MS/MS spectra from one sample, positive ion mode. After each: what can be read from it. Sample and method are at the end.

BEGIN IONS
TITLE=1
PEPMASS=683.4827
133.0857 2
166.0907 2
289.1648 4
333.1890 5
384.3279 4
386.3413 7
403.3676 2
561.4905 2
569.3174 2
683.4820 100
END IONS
Not annotated. It comes off at 667 s.

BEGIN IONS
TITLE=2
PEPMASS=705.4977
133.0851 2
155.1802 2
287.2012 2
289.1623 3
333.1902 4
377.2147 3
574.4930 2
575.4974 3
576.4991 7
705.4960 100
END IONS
Small ions: 155.1802 C11H23+. It comes off at 666 s.

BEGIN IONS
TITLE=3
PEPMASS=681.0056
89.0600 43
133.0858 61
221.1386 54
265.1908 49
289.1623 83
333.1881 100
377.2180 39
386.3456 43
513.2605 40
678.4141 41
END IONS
Small ions: 89.0600 C4H9O2+. It comes off at 668 s.

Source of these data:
Source given for the study: food metagenome
Acquired on: maXis
Preparation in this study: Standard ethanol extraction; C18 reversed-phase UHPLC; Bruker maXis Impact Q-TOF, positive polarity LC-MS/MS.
Run details: method: C18 RP-UHPLC, positive mode, maXis Impact; treatment: cooked; extract: ethanol
Project: GFOP - Food - Plate12 fruit vegetable
Keywords: Global FoodOmics, food, fruit, vegetable, GFOP, metabolome
